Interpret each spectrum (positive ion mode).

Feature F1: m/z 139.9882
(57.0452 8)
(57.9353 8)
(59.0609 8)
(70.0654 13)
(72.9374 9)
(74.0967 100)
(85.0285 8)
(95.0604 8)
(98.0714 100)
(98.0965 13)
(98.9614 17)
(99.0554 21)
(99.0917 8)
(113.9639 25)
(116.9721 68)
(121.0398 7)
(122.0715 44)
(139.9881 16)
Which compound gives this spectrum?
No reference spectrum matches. No confident formula. Elutes at 6.8 min.

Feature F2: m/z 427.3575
(57.0704 9) = C4H9+
(69.0701 26) = C5H9+
(71.0858 5) = C5H11+
(81.0700 6) = C6H9+
(83.0855 7) = C6H11+
(91.8899 4)
(95.0857 5) = C7H11+
(97.1013 7) = C7H13+
(123.1170 4) = C9H15+
(149.0961 7) = C10H13O+
(165.0912 100) = C10H13O2+
(166.0946 10)
(177.0916 4) = C11H13O2+
(191.1071 7) = C12H15O2+
(203.1073 5) = C13H15O2+
(205.1226 7) = C13H17O2+
(427.3553 4) = C29H47O2+ (precursor)
Identity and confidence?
Likely formula C29H46O2 ([M+H]+, ion C29H47O2+). Class: Prenol lipids. Estimated probability 0.84. Elutes at 6.8 min.
Structure candidates for C29H46O2 [M+H]+, most likely first: CC(C)=CCCC(C)=CCCC(C)CCCC1(C)CCc2c(C)c(O)c(C)c(C)c2O1 (0.49); none of these (0.51)

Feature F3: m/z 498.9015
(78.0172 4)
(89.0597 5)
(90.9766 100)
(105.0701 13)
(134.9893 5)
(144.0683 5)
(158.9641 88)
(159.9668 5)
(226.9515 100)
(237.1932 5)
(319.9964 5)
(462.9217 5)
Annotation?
Likely salt cluster ion: C7H3O10F6Na6+. Estimated probability 0.96. Elutes at 6.8 min.

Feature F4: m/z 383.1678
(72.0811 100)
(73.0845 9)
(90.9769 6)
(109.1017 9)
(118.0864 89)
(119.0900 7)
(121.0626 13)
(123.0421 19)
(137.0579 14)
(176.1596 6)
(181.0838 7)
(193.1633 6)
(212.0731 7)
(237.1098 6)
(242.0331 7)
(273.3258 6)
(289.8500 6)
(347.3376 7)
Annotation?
Ion formula probably C17H28NaO8+. This ion alone may not settle the call. Much of the strong signal is not assigned to this ion. Elutes at 6.8 min.

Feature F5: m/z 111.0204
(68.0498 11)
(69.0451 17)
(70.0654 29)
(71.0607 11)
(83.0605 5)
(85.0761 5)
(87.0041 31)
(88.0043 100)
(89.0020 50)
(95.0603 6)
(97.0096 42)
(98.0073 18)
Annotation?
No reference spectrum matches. No confident formula. Elutes at 6.9 min.

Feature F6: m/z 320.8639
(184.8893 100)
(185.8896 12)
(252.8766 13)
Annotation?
Reads as inorganic or metal-containing ion. Estimated probability 0.80. Elutes at 6.9 min.

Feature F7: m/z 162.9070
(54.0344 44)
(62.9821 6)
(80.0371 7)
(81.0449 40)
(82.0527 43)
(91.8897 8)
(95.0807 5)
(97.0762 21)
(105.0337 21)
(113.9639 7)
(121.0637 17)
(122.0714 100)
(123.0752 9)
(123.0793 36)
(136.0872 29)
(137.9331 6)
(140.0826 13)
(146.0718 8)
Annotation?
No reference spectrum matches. No confident formula. Elutes at 6.9 min.

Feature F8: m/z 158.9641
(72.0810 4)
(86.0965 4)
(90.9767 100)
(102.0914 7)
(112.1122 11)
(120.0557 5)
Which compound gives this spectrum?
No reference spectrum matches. No confident formula. Elutes at 7.0 min.

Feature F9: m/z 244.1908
(55.0547 22) = C4H7+
(67.0545 21) = C5H7+
(69.0703 24) = C5H9+
(81.0700 56) = C6H9+
(83.0857 36) = C6H11+
(90.9767 19)
(91.8882 20)
(95.0856 26) = C7H11+
(97.1012 51) = C7H13+
(107.0856 23) = C8H11+
(107.9669 94)
(121.1015 48) = C9H13+
(123.0805 24) = C8H11O+
(162.9070 64)
(163.1482 94) = C12H19+ loss of CH7NO3
(180.1750 33) = C12H22N+ loss of CH2O2 + H2O
(181.1587 51) = C12H21O+ loss of CH5NO2
(226.1799 100) = C13H24NO2+ loss of H2O
Identity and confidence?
Likely formula C13H25NO3 ([M+H]+, ion C13H26NO3+). Estimated probability 0.80. Elutes at 7.0 min.

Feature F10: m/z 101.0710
(59.0608 100) = C2H7N2+ loss of C2H2O
(60.0448 14) = C2H6NO+ loss of C2H3N
(101.0710 7) = C4H9N2O+ (precursor)
What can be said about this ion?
Likely formula C4H8N2O ([M+H]+, ion C4H9N2O+). Class: Carboxylic acids and derivatives. Estimated probability 0.82. Elutes at 7.0 min.
Structure candidates for C4H8N2O [M+H]+, most likely first: N-(1-aminoethylidene)acetamide, CC(=O)N=C(C)N (0.20); N-(methyliminomethyl)acetamide, CN=CNC(C)=O (0.05); none of these (0.75)

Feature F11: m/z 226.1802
(67.0546 28) = C5H7+
(69.0702 20) = C5H9+
(81.0701 45) = C6H9+
(83.0857 30) = C6H11+
(90.9767 100)
(91.9800 45)
(93.0699 17) = C7H9+
(95.0856 99) = C7H11+
(97.1013 30) = C7H13+
(107.0856 15) = C8H11+
(109.1014 60) = C8H13+
(116.9518 20)
(117.9598 16)
(119.0858 23) = C9H11+
(133.1014 19) = C10H13+ loss of C3H11NO2
(163.9652 33)
(175.1486 57)
(193.1594 32)
Which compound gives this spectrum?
Ion formula probably C13H24NO2+. Estimated probability 0.85. Elutes at 7.0 min.

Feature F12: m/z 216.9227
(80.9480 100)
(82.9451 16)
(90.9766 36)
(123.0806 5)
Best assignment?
Reads as inorganic or metal-containing ion. Estimated probability 0.80. Elutes at 7.0 min.

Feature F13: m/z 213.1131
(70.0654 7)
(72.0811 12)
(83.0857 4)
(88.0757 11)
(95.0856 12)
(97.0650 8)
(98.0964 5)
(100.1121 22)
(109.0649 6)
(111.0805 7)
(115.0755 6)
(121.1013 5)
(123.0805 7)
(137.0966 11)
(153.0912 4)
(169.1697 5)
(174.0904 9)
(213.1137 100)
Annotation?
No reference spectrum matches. No confident formula. Neutral losses: C2H4O2 to 153.0912. Fragments with one fitting formula: 153.0912 C9H13O2+, 137.0966 C9H13O+, 123.0805 C8H11O+, 121.1013 C9H13+, 115.0755 C6H11O2+, 111.0805 C7H11O+, 109.0649 C7H9O+, 97.0650 C6H9O+, 95.0856 C7H11+, 88.0757 C4H10NO+, 83.0857 C6H11+, 72.0811 C4H10N+, 70.0654 C4H8N+. Elutes at 7.0 min.

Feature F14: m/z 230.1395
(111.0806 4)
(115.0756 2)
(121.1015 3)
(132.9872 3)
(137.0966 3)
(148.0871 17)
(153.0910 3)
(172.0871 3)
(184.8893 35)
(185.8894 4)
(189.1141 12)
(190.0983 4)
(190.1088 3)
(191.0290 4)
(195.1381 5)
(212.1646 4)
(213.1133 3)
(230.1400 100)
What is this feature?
Ion formula probably C12H16N5+. The call may need more than this one scan. Elutes at 7.1 min.

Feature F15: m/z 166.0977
(59.0608 8) = C2H7N2+
(83.0605 16) = C4H7N2+ loss of C4H5NO
(107.0606 12) = C6H7N2+ loss of C2H5NO
(109.0762 10) = C6H9N2+ loss of C2H3NO
(111.0919 5) = C6H11N2+ loss of C2HNO
(120.0810 4)
(122.0714 7) = C6H8N3+ loss of C2H4O
(123.0795 4)
(124.0872 100) = C6H10N3+ loss of C2H2O
(125.0714 11) = C6H9N2O+ loss of C2H3N
(125.0824 57)
(148.0872 15) = C8H10N3+ loss of H2O
(149.0710 5) = C8H9N2O+ loss of NH3
(150.1029 10)
(166.0977 39) = C8H12N3O+ (precursor)
What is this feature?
Likely formula C8H11N3O ([M+H]+, ion C8H12N3O+). Estimated probability 0.88. Elutes at 7.1 min.
Structure candidates for C8H11N3O [M+H]+, most likely first: N-(2,5-dimethylpyrimidin-4-yl)acetamide, CC(=O)Nc1nc(C)ncc1C (in silico) (0.09); CC(=O)Nc1cnc(C)nc1C (in silico) (0.04); CC(=O)Nc1nc(C)cnc1C (in silico) (0.04); none of these (0.83)

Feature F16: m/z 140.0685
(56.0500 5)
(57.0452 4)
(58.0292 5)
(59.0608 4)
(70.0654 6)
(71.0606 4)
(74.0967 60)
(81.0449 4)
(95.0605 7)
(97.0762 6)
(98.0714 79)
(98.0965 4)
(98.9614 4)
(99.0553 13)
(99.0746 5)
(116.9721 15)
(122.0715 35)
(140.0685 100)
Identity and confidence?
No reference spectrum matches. No confident formula. Fragments with one fitting formula: 99.0553 C4H7N2O+, 98.0714 C4H8N3+, 95.0605 C5H7N2+, 81.0449 C4H5N2+, 71.0606 C3H7N2+, 70.0654 C4H8N+, 59.0608 C2H7N2+, 58.0292 C2H4NO+, 56.0500 C3H6N+. Elutes at 7.1 min.

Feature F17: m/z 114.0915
(54.0343 5) = C3H4N+ loss of C3H8O
(55.0547 4) = C4H7+ loss of C2H5NO
(56.0500 14) = C3H6N+ loss of C3H6O
(58.0656 5) = C3H8N+ loss of C3H4O
(59.0370 5)
(69.0702 5) = C5H9+ loss of CH3NO
(70.0654 23) = C4H8N+ loss of C2H4O
(71.0607 5)
(72.0811 26) = C4H10N+ loss of C2H2O
(73.0763 37)
(74.0603 3) = C3H8NO+ loss of C3H4
(79.0544 7) = C6H7+ loss of H2O + NH3
(83.0605 41)
(95.0604 6)
(96.0808 17) = C6H10N+ loss of H2O
(97.0650 3) = C6H9O+ loss of NH3
(97.0761 15)
(114.0915 100) = C6H12NO+ (precursor)
What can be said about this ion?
Likely formula C6H11NO ([M+H]+, ion C6H12NO+). Estimated probability 0.77. Elutes at 7.1 min.

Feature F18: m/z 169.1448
(59.0608 62) = C2H7N2+
(70.0655 23) = C4H8N+ loss of C4H9N3
(72.0811 18) = C4H10N+ loss of C4H7N3
(83.0605 27) = C4H7N2+ loss of C4H10N2
(84.0809 17) = C5H10N+ loss of C3H7N3
(85.0762 22) = C4H9N2+ loss of C4H8N2
(98.0714 41) = C4H8N3+ loss of C4H9N
(100.1121 78) = C6H14N+ loss of C2H3N3
(109.0648 26)
(110.0715 21) = C5H8N3+ loss of C3H9N
(111.0442 40)
(111.0807 16)
(111.0918 100) = C6H11N2+ loss of C2H6N2
(123.0807 18)
(124.0873 54) = C6H10N3+ loss of C2H7N
(125.1076 16) = C7H13N2+ loss of CH4N2
(127.0756 20)
(169.1449 25) = C8H17N4+ (precursor)
Annotation?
Likely formula C8H16N4 ([M+H]+, ion C8H17N4+). Estimated probability 0.81. Elutes at 7.2 min.

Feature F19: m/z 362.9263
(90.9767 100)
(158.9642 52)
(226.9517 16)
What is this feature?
Likely salt cluster ion: C5H5O10Na6+. Estimated probability 0.94. Elutes at 7.2 min.

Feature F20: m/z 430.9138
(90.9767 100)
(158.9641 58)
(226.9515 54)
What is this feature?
Likely salt cluster ion: C6H6O12Na7+. Estimated probability 0.84. Elutes at 7.2 min.

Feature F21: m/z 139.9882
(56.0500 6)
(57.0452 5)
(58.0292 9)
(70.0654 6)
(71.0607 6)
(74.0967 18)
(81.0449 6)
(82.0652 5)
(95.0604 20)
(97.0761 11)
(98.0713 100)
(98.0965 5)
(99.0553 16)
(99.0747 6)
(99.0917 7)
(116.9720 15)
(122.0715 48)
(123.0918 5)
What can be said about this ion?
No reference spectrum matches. No confident formula. Elutes at 7.3 min.

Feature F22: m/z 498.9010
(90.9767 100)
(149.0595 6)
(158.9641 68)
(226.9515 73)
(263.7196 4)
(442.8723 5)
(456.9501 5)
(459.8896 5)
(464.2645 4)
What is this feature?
Likely salt cluster ion: C7H3O10F6Na6+. Estimated probability 0.96. Elutes at 7.3 min.

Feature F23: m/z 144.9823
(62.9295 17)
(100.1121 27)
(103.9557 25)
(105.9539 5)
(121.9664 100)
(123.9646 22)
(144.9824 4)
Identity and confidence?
Reads as inorganic or metal-containing ion. Estimated probability 0.80. Elutes at 7.3 min.

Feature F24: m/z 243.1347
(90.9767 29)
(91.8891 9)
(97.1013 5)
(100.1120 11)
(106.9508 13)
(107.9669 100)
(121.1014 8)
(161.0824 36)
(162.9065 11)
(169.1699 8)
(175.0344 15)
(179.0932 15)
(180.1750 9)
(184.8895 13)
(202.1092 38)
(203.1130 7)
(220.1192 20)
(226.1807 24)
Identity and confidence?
Ion formula probably C12H15N6+. This ion alone may not settle the call. Much of the strong signal is not assigned to this ion. Elutes at 7.3 min.

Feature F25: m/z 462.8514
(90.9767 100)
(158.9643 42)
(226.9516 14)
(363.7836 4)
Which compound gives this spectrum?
Likely salt cluster ion: C4H8O10Cl2Na6K+. Estimated probability 0.87. Elutes at 7.4 min.
